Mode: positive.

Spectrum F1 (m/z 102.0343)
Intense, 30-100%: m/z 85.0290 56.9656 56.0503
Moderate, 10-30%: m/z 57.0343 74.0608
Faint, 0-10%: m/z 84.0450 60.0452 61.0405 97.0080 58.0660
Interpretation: No formula scored well. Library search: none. RT = 1.4 min

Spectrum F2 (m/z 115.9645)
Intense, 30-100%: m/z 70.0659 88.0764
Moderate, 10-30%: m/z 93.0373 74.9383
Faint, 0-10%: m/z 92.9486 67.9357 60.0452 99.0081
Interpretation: No formula scored well. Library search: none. RT = 0.1 min

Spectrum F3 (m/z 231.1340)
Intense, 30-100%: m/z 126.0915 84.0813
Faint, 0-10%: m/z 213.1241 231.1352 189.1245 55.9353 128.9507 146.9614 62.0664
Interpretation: [M+H]+ of C10H18N2O4, probably N,N'-Diacetyl-lysine, CC(=O)NCCCCC(NC(C)=O)C(=O)O. Class: Carboxylic acids and derivatives. Estimated probability 0.77. RT = 4.4 min.
Peak formulas, by exact mass: 84.0813 C5H10N+ | 126.0915 C7H12NO+ | 189.1245 C8H17N2O3+ (C2H2O lost) | 213.1241 C10H17N2O3+ (H2O lost) | 231.1352 precursor
Chance of each structure for C10H18N2O4 [M+H]+: N,N'-Diacetyl-lysine, CC(=O)NCCCCC(NC(C)=O)C(=O)O, p=77% | other, p=23%

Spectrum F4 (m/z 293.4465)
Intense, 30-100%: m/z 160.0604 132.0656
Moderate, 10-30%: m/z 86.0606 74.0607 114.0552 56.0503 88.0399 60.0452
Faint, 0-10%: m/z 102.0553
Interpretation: No formula scored well. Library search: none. RT = 0.9 min

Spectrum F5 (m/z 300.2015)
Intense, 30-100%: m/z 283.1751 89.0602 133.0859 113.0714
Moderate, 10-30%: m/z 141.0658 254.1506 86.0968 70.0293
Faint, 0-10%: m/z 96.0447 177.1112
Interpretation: Tentative composition C12H30NO7+. Another ion of the same compound would help confirm this. Estimated probability 0.85. RT = 4.7 min.
Peak formulas, by exact mass: 89.0602 C4H9O2+ | 133.0859 C6H13O3+ | 283.1751 C12H27O7+ (NH3 lost)

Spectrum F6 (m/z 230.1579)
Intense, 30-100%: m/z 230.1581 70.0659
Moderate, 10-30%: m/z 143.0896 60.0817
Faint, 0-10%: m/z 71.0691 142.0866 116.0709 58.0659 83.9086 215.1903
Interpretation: Tentatively Tmap, CC(C(=O)N1CCCC1C(=O)[O-])[N+](C)(C)C (C11H21N2O3, [M]+). Class: Carboxylic acids and derivatives. The selected precursor is its M+1 isotope peak. Estimated probability 0.65. RT = 1.3 min

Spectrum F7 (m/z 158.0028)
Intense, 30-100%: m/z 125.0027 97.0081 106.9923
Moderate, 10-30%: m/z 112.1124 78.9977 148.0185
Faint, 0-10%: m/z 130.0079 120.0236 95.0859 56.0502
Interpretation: No formula scored well. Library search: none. RT = 5.7 min

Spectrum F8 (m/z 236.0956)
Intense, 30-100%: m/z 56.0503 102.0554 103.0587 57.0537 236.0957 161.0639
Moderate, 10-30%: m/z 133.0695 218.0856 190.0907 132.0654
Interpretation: Ion formula C8H15N2O6+; adduct and structure open. The selected precursor is its M+1 isotope peak. RT = 1.0 min

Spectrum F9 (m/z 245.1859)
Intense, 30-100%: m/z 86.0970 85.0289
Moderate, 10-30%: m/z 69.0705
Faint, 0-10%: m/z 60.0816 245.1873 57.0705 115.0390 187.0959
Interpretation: [M+H]+ of C12H24N2O3; a weak lead is Leucylleucine, CC(C)CC(N)C(=O)NC(CC(C)C)C(=O)O or something close to it. Class: Carboxylic acids and derivatives. Estimated probability 0.54. RT = 4.8 min.
Peak formulas, by exact mass: 60.0816 C3H10N+ | 69.0705 C5H9+ | 85.0289 C4H5O2+ | 86.0970 C5H12N+ | 245.1873 precursor
Chance of each structure for C12H24N2O3 [M+H]+: Leucylleucine, CC(C)CC(N)C(=O)NC(CC(C)C)C(=O)O, p=54% | H-Leu-Ile-OH, CCC(C)C(NC(=O)C(N)CC(C)C)C(=O)O, p=5% | H-Ile-Leu-OH, CCC(C)C(N)C(=O)NC(CC(C)C)C(=O)O, p=4% | Isoleucylisoleucine, CCC(C)C(N)C(=O)NC(C(=O)O)C(C)CC, p=3% | other, p=34%

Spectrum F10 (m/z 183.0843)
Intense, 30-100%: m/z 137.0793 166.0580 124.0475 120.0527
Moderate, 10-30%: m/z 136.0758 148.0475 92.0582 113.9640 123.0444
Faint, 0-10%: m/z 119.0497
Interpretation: Ion formula C9H12NO3+; adduct and structure open. The selected precursor is its M+1 isotope peak. RT = 1.4 min

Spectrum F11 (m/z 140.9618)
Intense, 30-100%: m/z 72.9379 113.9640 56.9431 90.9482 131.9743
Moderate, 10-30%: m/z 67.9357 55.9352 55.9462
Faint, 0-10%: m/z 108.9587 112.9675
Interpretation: Reads as inorganic or metal-containing ion. Estimated probability 0.80. RT = 0.0 min

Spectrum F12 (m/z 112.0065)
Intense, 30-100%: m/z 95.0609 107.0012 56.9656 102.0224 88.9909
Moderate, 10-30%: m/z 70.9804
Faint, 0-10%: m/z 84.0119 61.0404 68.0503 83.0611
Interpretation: Likely calcium adduct ion: CaC3H6NO+. Estimated probability 0.60. RT = 0.7 min

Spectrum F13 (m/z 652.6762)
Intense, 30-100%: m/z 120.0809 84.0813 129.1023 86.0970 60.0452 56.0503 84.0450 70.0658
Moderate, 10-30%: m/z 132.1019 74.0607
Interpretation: No formula scored well. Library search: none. RT = 4.9 min

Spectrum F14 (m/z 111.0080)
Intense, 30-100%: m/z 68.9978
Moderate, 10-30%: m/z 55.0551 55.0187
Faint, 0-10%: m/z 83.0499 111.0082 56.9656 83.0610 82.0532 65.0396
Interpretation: Tentative composition C5H3O3+. The call may need more than this one scan. Estimated probability 0.59. RT = 1.3 min.
Peak formulas, by exact mass: 55.0187 C3H3O+ (C2O2 lost) | 68.9978 C3HO2+ (C2H2O lost) | 111.0082 precursor

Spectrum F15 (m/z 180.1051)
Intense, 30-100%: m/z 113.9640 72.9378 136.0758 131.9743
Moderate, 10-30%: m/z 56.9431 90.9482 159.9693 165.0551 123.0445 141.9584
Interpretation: No formula scored well. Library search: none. RT = 1.9 min

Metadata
Organism: Mus musculus
Mass spectrometer: Q Exactive
Preparation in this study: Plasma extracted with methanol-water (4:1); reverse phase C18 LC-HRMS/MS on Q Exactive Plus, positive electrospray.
Sample metadata: extract: methanol-water (4:1); strain: C57Bl/6j; method: C18 positive, Q Exactive Plus; material: blood plasma; treatment: antibiotics; health: healthy
Project: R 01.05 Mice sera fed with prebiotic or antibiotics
